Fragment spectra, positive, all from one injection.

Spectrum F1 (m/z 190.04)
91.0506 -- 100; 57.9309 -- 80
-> Likely inorganic or metal-containing ion. This scan alone may not settle the call. Estimated probability 0.78. Elutes at 18.7 min.

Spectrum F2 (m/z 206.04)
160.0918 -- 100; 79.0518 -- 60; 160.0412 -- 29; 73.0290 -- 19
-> Likely inorganic or metal-containing ion. This scan alone may not settle the call. Estimated probability 0.78. Elutes at 18.7 min.

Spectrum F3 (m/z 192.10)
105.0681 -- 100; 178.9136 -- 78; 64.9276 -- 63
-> Likely inorganic or metal-containing ion. This scan alone may not settle the call. Estimated probability 0.78. Elutes at 18.6 min.

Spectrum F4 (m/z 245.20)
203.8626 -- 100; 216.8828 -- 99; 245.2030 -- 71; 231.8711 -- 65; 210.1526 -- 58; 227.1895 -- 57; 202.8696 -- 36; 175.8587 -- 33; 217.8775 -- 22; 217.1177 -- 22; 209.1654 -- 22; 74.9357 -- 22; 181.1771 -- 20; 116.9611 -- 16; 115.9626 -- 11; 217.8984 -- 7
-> Likely inorganic or metal-containing ion. This scan alone may not settle the call. Estimated probability 0.78. Elutes at 18.5 min.

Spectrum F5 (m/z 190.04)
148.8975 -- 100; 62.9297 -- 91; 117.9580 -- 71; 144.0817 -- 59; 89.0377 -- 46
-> Likely inorganic or metal-containing ion. This scan alone may not settle the call. Estimated probability 0.78. Elutes at 18.4 min.

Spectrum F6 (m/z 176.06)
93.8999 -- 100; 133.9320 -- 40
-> Likely inorganic or metal-containing ion. This scan alone may not settle the call. Estimated probability 0.78. Elutes at 18.7 min.

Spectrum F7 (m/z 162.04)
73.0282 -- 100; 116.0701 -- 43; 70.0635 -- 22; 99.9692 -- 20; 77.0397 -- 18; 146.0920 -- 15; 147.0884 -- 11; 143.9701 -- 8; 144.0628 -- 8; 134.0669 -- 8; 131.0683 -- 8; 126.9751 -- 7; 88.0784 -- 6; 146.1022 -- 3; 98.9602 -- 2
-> No confident formula. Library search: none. Elutes at 18.5 min.

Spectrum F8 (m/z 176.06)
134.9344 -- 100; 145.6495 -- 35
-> Likely inorganic or metal-containing ion. This scan alone may not settle the call. Estimated probability 0.78. Elutes at 18.7 min.

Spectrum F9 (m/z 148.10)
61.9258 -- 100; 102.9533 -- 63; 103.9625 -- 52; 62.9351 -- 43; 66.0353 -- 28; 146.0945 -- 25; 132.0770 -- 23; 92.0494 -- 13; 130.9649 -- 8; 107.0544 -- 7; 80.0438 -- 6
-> Likely inorganic or metal-containing ion. Estimated probability 0.80. Elutes at 18.7 min.

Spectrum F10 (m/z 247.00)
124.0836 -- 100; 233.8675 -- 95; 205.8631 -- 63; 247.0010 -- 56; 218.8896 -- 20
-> Likely inorganic or metal-containing ion. This scan alone may not settle the call. Estimated probability 0.78. Elutes at 18.7 min.

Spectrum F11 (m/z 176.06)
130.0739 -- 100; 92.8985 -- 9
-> Likely inorganic or metal-containing ion. This scan alone may not settle the call. Estimated probability 0.78. Elutes at 18.4 min.

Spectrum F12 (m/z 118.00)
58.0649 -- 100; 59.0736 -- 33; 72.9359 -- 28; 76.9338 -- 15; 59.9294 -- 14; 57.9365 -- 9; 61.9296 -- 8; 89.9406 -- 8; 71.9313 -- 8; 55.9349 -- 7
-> Likely inorganic or metal-containing ion. This scan alone may not settle the call. Estimated probability 0.78. Elutes at 18.6 min.

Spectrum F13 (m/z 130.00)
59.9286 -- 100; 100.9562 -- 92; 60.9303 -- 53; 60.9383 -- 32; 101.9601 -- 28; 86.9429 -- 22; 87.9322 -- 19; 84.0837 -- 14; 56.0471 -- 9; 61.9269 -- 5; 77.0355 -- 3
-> Likely inorganic or metal-containing ion. Estimated probability 0.80. Elutes at 18.7 min.

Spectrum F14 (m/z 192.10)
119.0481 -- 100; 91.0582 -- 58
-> Likely inorganic or metal-containing ion. This scan alone may not settle the call. Estimated probability 0.78. Elutes at 18.7 min.

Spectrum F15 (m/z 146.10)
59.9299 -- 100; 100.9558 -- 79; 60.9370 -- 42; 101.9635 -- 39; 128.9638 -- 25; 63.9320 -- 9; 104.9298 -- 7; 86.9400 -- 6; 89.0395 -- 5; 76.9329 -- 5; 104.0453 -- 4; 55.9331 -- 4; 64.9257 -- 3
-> Likely inorganic or metal-containing ion. Estimated probability 0.80. Elutes at 18.5 min.

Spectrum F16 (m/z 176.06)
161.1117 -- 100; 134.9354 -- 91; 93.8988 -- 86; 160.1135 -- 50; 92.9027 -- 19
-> Likely inorganic or metal-containing ion. This scan alone may not settle the call. Estimated probability 0.78. Elutes at 18.7 min.

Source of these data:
Acquired on: ABI Sciex 5600 TripleTOF
Run type: standard
This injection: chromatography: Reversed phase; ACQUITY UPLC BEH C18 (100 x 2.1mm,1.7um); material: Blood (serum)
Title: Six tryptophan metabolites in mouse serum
